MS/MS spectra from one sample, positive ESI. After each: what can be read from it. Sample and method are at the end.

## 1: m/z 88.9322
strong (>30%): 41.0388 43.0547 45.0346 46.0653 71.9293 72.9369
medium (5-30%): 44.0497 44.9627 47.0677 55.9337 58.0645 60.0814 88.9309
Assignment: Likely iron adduct ion: FeHO2+. Confidence 0.97.

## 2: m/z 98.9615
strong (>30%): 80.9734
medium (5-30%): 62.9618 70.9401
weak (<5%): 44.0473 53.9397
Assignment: Likely inorganic or metal-containing ion. Confidence 0.80.

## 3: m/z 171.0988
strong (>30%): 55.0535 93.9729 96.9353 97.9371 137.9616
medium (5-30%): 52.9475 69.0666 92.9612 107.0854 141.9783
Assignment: No annotation.

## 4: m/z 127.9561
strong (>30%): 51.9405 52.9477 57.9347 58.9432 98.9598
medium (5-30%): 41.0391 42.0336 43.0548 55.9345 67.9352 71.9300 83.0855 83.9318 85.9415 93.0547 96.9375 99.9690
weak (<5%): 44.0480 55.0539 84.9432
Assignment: Likely inorganic or metal-containing ion. Confidence 0.80.

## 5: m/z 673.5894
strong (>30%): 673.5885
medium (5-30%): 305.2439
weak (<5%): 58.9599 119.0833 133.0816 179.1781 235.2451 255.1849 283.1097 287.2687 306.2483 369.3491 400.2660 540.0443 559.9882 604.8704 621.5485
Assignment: Likely the lipid CE 18:1 (C45H78O2, [M+Na]+). Confidence 0.83.
Peaks:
  179.1781: C13H23+
  305.2439: C18H34NaO2+
  673.5885: C45H78NaO2+ precursor

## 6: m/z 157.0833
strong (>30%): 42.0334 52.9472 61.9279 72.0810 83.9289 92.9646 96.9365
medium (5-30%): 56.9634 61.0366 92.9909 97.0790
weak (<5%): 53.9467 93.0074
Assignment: Likely inorganic or metal-containing ion. Confidence 0.80.

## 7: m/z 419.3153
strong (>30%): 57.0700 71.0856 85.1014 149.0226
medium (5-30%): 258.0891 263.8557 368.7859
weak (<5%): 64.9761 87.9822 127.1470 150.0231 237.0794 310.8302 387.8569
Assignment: Ranked ion formulas (unconfirmed): C26H43O4+ (score 0.87, explains 51%). If right, neutral C26H42O4, [M+H]+. Assuming C26H43O4+: assigned ions: 149.0226 C8H5O3+, 85.1014 C6H13+, 71.0856 C5H11+, 57.0700 C4H9+.

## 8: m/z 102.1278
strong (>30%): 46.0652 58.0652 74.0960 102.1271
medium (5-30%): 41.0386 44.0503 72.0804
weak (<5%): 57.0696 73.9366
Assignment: Likely Triethylamine, CCN(CC)CC (C6H15N, [M+H]+). Confidence 0.80.
Peaks:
  41.0386: C3H5+ (loss of C3H11N)
  44.0503: C2H6N+ (loss of C4H10)
  46.0652: C2H8N+ (loss of C4H8)
  58.0652: C3H8N+ (loss of C3H8)
  72.0804: C4H10N+ (loss of C2H6)
  74.0960: C4H12N+ (loss of C2H4)
  102.1271: C6H16N+ precursor
Possible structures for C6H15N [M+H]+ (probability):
  Triethylamine, CCN(CC)CC (80%)
  not listed (20%)

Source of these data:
Species: Homo sapiens
Acquired on: 6545 Q-TOF LC/MS
Study: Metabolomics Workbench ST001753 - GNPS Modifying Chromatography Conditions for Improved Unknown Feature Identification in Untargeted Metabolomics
